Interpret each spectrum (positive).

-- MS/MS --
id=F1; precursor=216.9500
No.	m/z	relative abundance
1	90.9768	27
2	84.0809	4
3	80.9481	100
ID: Likely inorganic or metal-containing ion. RT 35 s.

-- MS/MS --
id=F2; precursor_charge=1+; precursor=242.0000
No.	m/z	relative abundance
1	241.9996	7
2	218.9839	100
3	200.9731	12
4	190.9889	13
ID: Likely inorganic or metal-containing ion. RT 34 s.

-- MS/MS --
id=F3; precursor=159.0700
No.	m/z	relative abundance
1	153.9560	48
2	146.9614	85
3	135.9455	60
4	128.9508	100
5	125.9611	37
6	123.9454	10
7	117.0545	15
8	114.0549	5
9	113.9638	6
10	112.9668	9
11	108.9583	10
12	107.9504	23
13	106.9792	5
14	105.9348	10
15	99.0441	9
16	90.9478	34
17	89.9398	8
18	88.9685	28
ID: Likely inorganic or metal-containing ion. RT 29 s.

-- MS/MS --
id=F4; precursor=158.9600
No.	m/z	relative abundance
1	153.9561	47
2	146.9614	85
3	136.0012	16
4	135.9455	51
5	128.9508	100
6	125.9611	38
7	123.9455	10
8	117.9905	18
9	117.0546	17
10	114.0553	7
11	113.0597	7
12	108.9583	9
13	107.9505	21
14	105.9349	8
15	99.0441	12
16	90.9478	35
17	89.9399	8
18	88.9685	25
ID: Likely inorganic or metal-containing ion. RT 32 s.

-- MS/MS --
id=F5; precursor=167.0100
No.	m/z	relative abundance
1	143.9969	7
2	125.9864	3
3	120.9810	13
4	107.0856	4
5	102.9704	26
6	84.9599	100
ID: Likely calcium adduct ion: CaC3H8N2O2Na+. RT 46 s.

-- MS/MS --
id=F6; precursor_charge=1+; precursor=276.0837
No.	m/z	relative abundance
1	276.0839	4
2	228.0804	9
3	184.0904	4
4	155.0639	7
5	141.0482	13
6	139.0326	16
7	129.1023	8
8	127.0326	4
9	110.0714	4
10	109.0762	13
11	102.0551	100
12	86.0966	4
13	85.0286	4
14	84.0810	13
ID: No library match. Candidate ion formulas, none certain: C10H18N3O2S2+ (100% of fragment height). The first would be C10H17N3O2S2 as [M+H]+. Under C10H18N3O2S2+: fragment formulas: 228.0804 C9H14N3O2S+, 155.0639 C7H11N2S+, 141.0482 C6H9N2S+, 139.0326 C6H7N2S+, 129.1023 C6H13N2O+, 127.0326 C5H7N2S+, 109.0762 C6H9N2+, 102.0551 C4H8NO2+, 86.0966 C5H12N+, 84.0810 C5H10N+. RT 52 s.

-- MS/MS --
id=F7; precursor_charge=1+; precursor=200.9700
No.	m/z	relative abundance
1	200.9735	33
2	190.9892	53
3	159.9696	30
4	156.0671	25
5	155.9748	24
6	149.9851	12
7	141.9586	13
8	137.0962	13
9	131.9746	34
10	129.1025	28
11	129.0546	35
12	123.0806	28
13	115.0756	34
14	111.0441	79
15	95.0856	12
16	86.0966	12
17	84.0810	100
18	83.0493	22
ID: Likely iron adduct ion: FeC3H8NO4Na+. This scan alone may not settle the call. RT 34 s.

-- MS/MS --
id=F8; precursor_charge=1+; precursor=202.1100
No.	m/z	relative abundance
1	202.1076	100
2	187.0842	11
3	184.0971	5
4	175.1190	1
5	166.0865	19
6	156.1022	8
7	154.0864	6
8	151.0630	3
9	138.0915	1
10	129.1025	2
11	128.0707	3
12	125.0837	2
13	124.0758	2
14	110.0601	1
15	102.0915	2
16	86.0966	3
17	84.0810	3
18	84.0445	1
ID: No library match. No confident formula. Low-mass fragments fit 86.0966 C5H12N+, 84.0810 C5H10N+. RT 52 s.

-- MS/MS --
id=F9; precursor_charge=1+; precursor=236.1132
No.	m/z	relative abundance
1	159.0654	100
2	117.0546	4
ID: Likely triacetin, CC(=O)OCC(COC(C)=O)OC(C)=O (C9H14O6, [M+NH4]+). RT 50 s.
Possible structures for C9H14O6 [M+NH4]+ (probability): triacetin, CC(=O)OCC(COC(C)=O)OC(C)=O (0.81) | 1,1-diacetyloxypropan-2-yl acetate, CC(=O)OC(C)C(OC(C)=O)OC(C)=O (0.04) | not listed (0.15)
Peaks: 117.0546 C5H9O3+ | 159.0654 C7H11O4+ (C2H7NO2 lost)

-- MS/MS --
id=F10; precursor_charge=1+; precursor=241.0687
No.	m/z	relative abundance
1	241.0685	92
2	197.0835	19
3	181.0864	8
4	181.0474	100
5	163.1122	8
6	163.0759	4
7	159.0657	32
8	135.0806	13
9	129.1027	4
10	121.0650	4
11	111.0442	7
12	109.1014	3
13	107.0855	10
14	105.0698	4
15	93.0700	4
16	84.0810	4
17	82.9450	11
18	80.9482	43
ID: Likely triacetin, CC(=O)OCC(COC(C)=O)OC(C)=O (C9H14O6, [M+Na]+). RT 36 s.
Possible structures for C9H14O6 [M+Na]+ (probability): triacetin, CC(=O)OCC(COC(C)=O)OC(C)=O (0.78) | not listed (0.22)
Peaks: 93.0700 C7H9+ | 111.0442 C6H7O2+ | 159.0657 C7H11O4+ (C2H3NaO2 lost) | 181.0474 C7H10NaO4+ (C2H4O2 lost) | 241.0685 C9H14NaO6+ precursor

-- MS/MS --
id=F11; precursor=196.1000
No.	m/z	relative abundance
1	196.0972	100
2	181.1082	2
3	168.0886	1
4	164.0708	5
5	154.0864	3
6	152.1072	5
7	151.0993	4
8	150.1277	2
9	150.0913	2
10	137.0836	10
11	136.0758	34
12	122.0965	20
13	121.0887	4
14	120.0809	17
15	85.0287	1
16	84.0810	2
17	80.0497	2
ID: Tentative composition C7H18NO3S+. This ion alone may not settle the call. RT 51 s.

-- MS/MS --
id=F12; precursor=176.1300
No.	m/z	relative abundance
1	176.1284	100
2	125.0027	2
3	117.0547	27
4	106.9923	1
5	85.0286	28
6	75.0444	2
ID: Tentative composition C8H18NO3+. RT 50 s.
Peaks: 75.0444 C3H7O2+ | 85.0286 C4H5O2+ (C4H13NO lost) | 117.0547 C5H9O3+ (C3H9N lost) | 176.1284 C8H18NO3+ precursor

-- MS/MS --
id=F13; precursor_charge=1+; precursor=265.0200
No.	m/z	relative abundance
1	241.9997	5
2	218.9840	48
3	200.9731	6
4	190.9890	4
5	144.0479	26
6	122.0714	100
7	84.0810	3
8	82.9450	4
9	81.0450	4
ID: Likely inorganic or metal-containing ion. This scan alone may not settle the call. RT 34 s.

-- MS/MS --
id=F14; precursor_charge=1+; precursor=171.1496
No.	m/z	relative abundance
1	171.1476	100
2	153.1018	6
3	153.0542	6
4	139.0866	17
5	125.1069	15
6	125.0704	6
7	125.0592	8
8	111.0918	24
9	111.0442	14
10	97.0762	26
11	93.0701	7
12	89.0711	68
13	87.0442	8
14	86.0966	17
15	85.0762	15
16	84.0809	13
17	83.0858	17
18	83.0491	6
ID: Tentative composition C9H19N2O+. RT 38 s.
Peaks: 83.0491 C5H7O+ (C4H12N2 lost) | 83.0858 C6H11+ (C3H8N2O lost) | 84.0809 C5H10N+ (C4H9NO lost) | 85.0762 C4H9N2+ (C5H10O lost) | 86.0966 C5H12N+ (C4H7NO lost) | 89.0711 C3H9N2O+ (C6H10 lost) | 93.0701 C7H9+ (C2H10N2O lost) | 97.0762 C5H9N2+ (C4H10O lost) | 111.0918 C6H11N2+ (C3H8O lost) | 125.1069 C7H13N2+ (C2H6O lost) | 171.1476 C9H19N2O+ precursor

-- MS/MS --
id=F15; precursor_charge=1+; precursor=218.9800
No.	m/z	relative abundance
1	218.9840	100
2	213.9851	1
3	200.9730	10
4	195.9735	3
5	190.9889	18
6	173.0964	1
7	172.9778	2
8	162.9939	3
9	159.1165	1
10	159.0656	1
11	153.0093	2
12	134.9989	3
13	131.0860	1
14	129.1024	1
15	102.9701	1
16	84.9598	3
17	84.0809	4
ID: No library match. No confident formula. RT 33 s.

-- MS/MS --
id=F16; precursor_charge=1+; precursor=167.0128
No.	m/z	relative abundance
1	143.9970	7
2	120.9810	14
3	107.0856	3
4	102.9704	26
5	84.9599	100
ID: Likely inorganic or metal-containing ion. RT 31 s.

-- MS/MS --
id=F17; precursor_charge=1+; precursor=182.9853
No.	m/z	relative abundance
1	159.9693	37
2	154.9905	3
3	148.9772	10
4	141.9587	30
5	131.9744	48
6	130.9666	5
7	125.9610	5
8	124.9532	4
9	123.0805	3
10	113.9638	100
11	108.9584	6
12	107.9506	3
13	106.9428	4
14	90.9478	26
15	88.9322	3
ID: Likely inorganic or metal-containing ion. RT 31 s.

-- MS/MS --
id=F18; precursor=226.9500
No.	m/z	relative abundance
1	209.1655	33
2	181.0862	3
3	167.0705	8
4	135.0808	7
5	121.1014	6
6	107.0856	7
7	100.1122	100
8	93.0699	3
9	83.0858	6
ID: Likely inorganic or metal-containing ion. This scan alone may not settle the call. RT 36 s.

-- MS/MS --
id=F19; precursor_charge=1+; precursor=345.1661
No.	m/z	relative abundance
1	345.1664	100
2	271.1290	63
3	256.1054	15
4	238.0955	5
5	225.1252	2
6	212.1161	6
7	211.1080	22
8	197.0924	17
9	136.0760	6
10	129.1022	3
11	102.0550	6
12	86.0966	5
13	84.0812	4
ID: C15H25N2O7+; most likely C15H24N2O7 as [M+H]+. No structure assigned. RT 44 s.
Peaks: 84.0812 C5H10N+ | 86.0966 C5H12N+ | 102.0550 C4H8NO2+ | 129.1022 C6H13N2O+ | 136.0760 C8H10NO+ | 197.0924 C9H13N2O3+ | 211.1080 C10H15N2O3+ | 212.1161 C10H16N2O3+• | 256.1054 C11H16N2O5+• | 271.1290 C12H19N2O5+ (C3H6O2 lost) | 345.1664 C15H25N2O7+ precursor

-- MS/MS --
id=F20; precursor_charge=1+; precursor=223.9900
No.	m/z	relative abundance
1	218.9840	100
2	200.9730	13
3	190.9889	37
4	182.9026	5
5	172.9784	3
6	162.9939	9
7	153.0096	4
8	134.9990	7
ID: Likely metal adduct ion. RT 33 s.

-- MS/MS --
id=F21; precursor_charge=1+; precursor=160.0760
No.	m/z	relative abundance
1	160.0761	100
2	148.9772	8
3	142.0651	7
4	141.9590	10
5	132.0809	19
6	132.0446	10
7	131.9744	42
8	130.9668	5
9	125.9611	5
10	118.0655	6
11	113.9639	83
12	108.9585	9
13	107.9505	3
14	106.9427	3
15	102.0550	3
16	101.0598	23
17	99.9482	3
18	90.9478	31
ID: Ion formula C10H10NO+; adduct and structure open. This scan alone may not settle the call. RT 48 s.

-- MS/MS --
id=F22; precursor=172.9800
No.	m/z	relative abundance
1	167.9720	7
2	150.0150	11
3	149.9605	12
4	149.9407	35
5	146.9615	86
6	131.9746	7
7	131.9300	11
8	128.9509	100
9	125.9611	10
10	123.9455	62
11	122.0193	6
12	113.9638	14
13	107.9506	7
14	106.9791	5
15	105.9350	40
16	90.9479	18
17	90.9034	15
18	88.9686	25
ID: Likely inorganic or metal-containing ion. RT 48 s.

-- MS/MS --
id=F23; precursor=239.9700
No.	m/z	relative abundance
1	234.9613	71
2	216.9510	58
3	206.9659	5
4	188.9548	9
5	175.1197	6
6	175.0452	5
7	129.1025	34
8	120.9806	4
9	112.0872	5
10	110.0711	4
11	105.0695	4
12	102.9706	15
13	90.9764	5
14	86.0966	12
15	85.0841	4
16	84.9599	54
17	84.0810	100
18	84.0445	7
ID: Likely inorganic or metal-containing ion. RT 35 s.

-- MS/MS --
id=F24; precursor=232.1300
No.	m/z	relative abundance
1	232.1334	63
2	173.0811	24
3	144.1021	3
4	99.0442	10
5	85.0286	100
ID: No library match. No confident formula. Low-mass fragments fit 99.0442 C5H7O2+, 85.0286 C4H5O2+. RT 43 s.

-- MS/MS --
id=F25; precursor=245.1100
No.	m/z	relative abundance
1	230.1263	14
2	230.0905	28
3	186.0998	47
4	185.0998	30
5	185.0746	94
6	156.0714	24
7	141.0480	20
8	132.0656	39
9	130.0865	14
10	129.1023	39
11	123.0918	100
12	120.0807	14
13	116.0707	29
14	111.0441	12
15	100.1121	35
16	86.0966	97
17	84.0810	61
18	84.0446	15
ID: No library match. No confident formula. Low-mass fragments fit 132.0656 C5H10NO3+, 130.0865 C6H12NO2+, 129.1023 C6H13N2O+, 120.0807 C8H10N+, 116.0707 C5H10NO2+, 86.0966 C5H12N+, 84.0810 C5H10N+. RT 39 s.

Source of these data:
Source given for the study: environmental samples
Acquired on: Q Exactive
Extract: solid-phase extraction (PPL)
Setting: coral reef, Moorea
Material: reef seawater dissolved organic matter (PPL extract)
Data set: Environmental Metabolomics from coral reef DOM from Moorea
